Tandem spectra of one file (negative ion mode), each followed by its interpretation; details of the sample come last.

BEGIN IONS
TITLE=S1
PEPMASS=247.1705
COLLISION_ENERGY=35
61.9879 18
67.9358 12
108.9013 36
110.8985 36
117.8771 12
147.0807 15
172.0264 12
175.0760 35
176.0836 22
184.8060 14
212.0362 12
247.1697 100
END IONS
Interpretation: Tentative composition C16H23O2-. Observed at 1323 s.

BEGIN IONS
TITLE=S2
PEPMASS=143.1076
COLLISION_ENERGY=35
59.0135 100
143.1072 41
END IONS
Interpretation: Ion C8H15O2-, likely [M-H]- of C8H16O2; structure open. (p = 0.75). Observed at 1315 s.
Possible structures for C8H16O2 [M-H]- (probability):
Hexyl acetate, CCCCCCOC(C)=O 0.15
octanoate, CCCCCCCC(=O)O 0.08
oct-4-ene-1,2-diol, CCCC=CCC(O)CO 0.03
other 0.74
Peak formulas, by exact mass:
59.0135: C2H3O2-
143.1072: precursor

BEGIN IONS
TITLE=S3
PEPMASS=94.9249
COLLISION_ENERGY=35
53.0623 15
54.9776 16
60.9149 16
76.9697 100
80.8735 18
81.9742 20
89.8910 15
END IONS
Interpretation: Reads as inorganic or metal-containing ion. (p = 0.65). Observed at 1321 s.

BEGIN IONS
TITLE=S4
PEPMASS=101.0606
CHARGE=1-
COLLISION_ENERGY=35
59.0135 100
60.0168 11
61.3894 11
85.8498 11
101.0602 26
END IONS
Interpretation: Tentative composition C5H9O2-. (p = 0.69). Observed at 1314 s.
Possible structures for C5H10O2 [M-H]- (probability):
Propyl acetate, CCCOC(C)=O 0.08
Isopropyl acetate, CC(=O)OC(C)C 0.08
Methyl butyrate, CCCC(=O)OC 0.04
Tetrahydrofurfuryl alcohol, OCC1CCCO1 0.03
other 0.77
Peak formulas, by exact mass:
59.0135: C2H3O2-
101.0602: precursor

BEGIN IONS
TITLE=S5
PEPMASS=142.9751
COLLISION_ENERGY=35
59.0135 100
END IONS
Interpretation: Tentative composition C2H4ClO5-. Another ion of the same compound would help confirm this. (p = 0.82) The spectrum may be mixed. Observed at 1322 s.

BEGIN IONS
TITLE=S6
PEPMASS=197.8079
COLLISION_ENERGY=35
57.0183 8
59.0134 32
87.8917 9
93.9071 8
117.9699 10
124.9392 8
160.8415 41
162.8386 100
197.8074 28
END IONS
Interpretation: Reads as inorganic or metal-containing ion. (p = 0.80). Observed at 1317 s.

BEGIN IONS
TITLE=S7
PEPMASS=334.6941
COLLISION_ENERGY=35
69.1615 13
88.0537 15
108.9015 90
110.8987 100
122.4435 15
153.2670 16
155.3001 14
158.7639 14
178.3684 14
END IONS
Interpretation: Reads as inorganic or metal-containing ion. A better scan would help confirm this. (p = 0.78). Observed at 1314 s.

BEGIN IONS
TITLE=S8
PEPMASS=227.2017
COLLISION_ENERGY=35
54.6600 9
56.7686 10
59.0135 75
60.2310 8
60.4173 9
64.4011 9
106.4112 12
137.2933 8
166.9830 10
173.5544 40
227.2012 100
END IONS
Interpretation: Ion C14H27O2-, likely [M-H]- of C14H28O2; structure open. Observed at 1313 s.

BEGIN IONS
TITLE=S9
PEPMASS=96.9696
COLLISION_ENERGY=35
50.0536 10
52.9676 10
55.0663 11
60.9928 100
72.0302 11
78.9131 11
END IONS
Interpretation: Tentative composition CH2ClO3-. A better scan would help confirm this. (p = 0.77). Observed at 1312 s.
Possible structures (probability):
Carbonic acid, O=C(O)O as [M+Cl]- 0.20
chloromethanetriol, OC(O)(O)Cl as [M-H]- 0.06
other 0.74
Peak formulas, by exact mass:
60.9928: CHO3-

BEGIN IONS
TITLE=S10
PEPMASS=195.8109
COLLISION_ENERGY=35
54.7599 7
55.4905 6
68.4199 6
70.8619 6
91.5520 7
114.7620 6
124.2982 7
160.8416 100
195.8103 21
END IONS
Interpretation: Reads as inorganic or metal-containing ion. A better scan would help confirm this. (p = 0.78). Observed at 1321 s.

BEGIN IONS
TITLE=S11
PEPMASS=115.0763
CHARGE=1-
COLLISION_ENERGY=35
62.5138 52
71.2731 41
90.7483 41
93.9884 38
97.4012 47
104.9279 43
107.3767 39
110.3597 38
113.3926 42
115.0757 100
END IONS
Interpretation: Tentative composition C6H11O2-. A better scan would help confirm this. Much of the strong signal is not assigned to this ion. Observed at 1312 s.

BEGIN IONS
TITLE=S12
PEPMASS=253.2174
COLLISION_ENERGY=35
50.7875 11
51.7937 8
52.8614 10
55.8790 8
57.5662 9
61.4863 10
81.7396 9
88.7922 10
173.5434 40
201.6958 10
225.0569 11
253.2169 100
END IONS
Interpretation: Tentative composition C16H29O2-. A better scan would help confirm this. Observed at 1313 s.

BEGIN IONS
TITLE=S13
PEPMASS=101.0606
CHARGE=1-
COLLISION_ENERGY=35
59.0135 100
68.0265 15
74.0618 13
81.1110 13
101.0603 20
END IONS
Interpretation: Ion C5H9O2-, likely [M-H]- of C5H10O2; structure open. A better scan would help confirm this. (p = 0.76). Observed at 1324 s.
Peak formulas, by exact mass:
59.0135: C2H3O2-
101.0603: precursor

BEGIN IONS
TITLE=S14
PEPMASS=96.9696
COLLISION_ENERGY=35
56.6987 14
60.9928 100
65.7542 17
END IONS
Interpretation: Tentative composition CH2ClO3-. A better scan would help confirm this. (p = 0.77). Observed at 1317 s.
Possible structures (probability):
Carbonic acid, O=C(O)O as [M+Cl]- 0.20
chloromethanetriol, OC(O)(O)Cl as [M-H]- 0.06
other 0.74
Peak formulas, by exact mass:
60.9928: CHO3-

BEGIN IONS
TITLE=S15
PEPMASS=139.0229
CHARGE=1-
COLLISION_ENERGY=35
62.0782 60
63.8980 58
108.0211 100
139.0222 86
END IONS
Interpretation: The ion is C6H4NO3-. The selected precursor is its M+1 isotope peak. Observed at 1322 s.

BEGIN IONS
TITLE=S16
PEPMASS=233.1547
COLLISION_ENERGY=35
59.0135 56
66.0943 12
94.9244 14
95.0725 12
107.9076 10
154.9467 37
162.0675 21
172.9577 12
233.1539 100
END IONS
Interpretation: The ion is C15H21O2-. A better scan would help confirm this. Observed at 1314 s.

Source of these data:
Organism or sample type: Vibrio cholerae
Acquired on: Thermo Fusion Orbitrap
Study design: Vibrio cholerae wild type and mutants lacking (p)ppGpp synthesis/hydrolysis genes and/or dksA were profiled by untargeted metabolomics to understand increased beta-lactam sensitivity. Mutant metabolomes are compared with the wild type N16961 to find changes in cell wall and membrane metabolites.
Method: hilic neg
Material: bacterial cells
Strain: N16961 background
This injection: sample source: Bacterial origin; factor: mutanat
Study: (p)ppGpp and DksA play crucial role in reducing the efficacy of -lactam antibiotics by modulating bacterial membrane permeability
